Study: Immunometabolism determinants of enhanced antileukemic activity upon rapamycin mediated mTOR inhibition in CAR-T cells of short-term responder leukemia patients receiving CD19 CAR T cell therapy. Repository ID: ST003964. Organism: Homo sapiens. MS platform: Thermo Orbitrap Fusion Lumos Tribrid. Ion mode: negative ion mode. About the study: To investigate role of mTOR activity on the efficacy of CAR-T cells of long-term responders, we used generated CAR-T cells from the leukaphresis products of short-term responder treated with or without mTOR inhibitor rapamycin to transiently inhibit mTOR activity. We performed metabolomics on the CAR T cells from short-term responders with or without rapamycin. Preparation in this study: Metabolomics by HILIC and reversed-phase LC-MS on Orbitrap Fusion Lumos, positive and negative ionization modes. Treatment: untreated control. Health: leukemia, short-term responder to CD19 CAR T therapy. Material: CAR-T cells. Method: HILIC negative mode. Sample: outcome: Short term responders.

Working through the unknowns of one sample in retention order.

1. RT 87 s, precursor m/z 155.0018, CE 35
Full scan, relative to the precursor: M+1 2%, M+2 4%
59.0136 100 C2H3O2- loss of CH4O3S
76.9698 1
94.9803 1
Call: Best ion formula, uncertain: C3H7O5S-. The call may need more than this one scan. Estimated probability 0.84.
Candidates for C3H8O5S [M-H]-, with the chance of each: LLQ, O=S(=O)(O)CC(O)CO, p=0.45 | 2,2-dihydroxypropane-1-sulfonic acid, CC(O)(O)CS(=O)(=O)O, p=0.03 | something else, p=0.52

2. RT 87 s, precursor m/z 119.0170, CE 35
59.0136 100 C2H3O2- loss of C2H4S
Call: Best ion formula, uncertain: C4H7O2S-. This ion alone may not settle the call. Estimated probability 0.87. The spectrum may be mixed.

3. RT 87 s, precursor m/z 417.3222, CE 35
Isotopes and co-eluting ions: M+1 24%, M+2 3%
59.0136 100 C2H3O2-
Call: Ion formula C23H45O6-; adduct and structure open. A better scan would help confirm this. Estimated probability 0.95.

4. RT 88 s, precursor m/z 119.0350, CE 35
59.0136 100 C2H3O2- loss of C2H4O2
Call: Ion formula C4H7O4-; adduct and structure open. This ion alone may not settle the call. Estimated probability 0.98. The spectrum may be mixed.

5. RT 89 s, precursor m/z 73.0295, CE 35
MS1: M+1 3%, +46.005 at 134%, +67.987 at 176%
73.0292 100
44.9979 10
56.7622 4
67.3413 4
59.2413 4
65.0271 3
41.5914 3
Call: Ion formula C3H5O2-; adduct and structure open. Possibly formed in the source.

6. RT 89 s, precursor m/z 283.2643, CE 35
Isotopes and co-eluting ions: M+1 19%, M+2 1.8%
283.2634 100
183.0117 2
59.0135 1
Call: Best ion formula, uncertain: C18H35O2-. A better scan would help confirm this.

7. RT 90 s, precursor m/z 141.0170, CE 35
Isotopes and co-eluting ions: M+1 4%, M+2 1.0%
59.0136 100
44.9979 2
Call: Probably not a sample metabolite as such: salt cluster ion, C4H6O4Na-. Estimated probability 0.97.

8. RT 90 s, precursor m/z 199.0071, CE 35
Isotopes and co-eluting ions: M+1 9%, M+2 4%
135.0449 100 C8H7O2- loss of O2S
79.9571 71
93.0343 55 C6H5O- loss of C2H2O3S
199.0067 48 C8H7O4S- precursor
92.0265 35 C6H4O-•
120.0214 20 C7H4O2-•
59.0136 9 C2H3O2- loss of C6H4O2S
155.9883 7
41.9982 2
116.9284 2
42.9994 2
73.0293 1
57.0343 1
71.0500 1
Call: [M-H]- of C8H8O4S, probably 4-acetylbenzenesulfonic acid, CC(=O)c1ccc(S(=O)(=O)O)cc1. Class: Organooxygen compounds. Estimated probability 0.74.
Candidates for C8H8O4S [M-H]-, with the chance of each: 4-acetylbenzenesulfonic acid, CC(=O)c1ccc(S(=O)(=O)O)cc1, p=0.74 | something else, p=0.26

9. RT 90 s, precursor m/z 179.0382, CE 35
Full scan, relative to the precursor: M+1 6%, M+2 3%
59.0136 100 C2H3O2- loss of C4H8O2S
92.0265 5
93.0344 2
57.0344 1
Call: C6H11O4S-; most likely C6H12O4S as [M-H]-. No structure assigned. A better scan would help confirm this. Estimated probability 0.85.

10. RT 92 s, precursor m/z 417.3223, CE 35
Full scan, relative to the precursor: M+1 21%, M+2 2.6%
59.0136 100 C2H3O2-
Call: Ion formula C23H45O6-; adduct and structure open. A better scan would help confirm this. Estimated probability 0.94.

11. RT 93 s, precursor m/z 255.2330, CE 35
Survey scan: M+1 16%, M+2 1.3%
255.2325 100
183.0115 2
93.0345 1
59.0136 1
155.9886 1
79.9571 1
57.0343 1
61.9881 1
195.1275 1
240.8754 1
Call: Ion formula C16H31O2-; adduct and structure open.

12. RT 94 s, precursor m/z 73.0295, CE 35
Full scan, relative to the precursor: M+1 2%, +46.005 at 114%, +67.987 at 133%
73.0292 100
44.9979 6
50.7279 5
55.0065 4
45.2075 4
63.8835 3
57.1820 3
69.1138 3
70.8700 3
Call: Ion formula C3H5O2-; adduct and structure open. Possibly formed in the source.

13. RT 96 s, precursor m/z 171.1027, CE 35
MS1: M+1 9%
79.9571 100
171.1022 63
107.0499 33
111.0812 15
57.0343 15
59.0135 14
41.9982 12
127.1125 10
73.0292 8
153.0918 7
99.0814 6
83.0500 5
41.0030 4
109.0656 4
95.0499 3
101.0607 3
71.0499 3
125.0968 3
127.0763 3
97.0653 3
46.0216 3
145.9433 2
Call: Ion formula C9H15O3-; adduct and structure open.

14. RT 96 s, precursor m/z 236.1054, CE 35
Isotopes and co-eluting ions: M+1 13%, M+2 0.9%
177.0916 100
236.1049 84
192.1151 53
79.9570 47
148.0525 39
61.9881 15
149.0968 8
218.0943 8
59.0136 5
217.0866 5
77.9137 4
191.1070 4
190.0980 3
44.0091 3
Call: Neutral losses: CO2 to 192.1151. Small ions: 59.0136 C2H3O2-.

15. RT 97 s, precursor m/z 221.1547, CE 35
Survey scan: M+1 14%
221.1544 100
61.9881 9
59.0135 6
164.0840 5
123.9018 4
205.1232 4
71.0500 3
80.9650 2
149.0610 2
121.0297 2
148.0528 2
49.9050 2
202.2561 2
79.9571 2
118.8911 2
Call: Ion formula C14H21O2-; adduct and structure open.

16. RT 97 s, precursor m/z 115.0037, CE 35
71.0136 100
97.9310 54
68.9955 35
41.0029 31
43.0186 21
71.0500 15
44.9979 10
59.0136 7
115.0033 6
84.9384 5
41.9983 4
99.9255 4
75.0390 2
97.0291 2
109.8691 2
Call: Neutral losses: CO2 to 71.0136, C2H2O3 to 41.0029. Small ions: 71.0136 C3H3O2-, 59.0136 C2H3O2-, 43.0186 C2H3O-, 41.0029 C2HO-. The spectrum may be mixed.
